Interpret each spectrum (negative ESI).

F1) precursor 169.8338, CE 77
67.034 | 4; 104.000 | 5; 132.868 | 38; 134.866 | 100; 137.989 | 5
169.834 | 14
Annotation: Reads as inorganic or metal-containing ion. This scan alone may not settle the call. Confidence 0.78. tR 1115 s.

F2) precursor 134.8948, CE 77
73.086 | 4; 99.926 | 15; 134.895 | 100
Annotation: Reads as inorganic or metal-containing ion. This scan alone may not settle the call. Confidence 0.78. tR 1115 s.

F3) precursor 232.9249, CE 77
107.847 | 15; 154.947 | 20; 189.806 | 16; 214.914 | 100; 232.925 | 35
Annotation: Reads as inorganic or metal-containing ion. Confidence 0.65. tR 1115 s.

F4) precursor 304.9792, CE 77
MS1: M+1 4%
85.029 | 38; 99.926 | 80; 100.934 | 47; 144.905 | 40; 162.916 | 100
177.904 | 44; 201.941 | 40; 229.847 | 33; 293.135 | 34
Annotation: Reads as inorganic or metal-containing ion. Confidence 0.80. tR 1115 s.

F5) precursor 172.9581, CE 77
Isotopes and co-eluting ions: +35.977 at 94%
59.018 | 2; 76.970 | 18 <CHO2S->; 154.948 | 100 <C2H3O4S2->; 172.959 | 8 <C2H5O5S2- (precursor)>
Annotation: Ion formula probably C2H5O5S2-. This scan alone may not settle the call. Confidence 0.87. tR 1116 s.

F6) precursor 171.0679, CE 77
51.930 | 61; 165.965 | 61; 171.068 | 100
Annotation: Ion formula probably C9H7N4-. This scan alone may not settle the call. The spectrum may be mixed. tR 1116 s.

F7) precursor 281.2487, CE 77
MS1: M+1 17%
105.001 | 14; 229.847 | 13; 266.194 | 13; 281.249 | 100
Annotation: Ion formula C18H33O2-; adduct and structure open. tR 1116 s.

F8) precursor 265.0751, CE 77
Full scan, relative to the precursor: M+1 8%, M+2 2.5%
59.014 | 100 <C2H3O2->; 91.110 | 9; 96.960 | 48 <HO4S->; 118.082 | 11; 193.073 | 10 <C7H13O6->
261.735 | 15
Annotation: Ion formula probably C10H17O6S-. Confidence 0.70. tR 1116 s.

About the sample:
Organism: Escherichia coli
MS platform: Thermo Orbitrap Exploris 240
Treatment: untreated growth control
Strain: clinical isolate
Time: 4 h
Material: bacterial cell pellet
Project: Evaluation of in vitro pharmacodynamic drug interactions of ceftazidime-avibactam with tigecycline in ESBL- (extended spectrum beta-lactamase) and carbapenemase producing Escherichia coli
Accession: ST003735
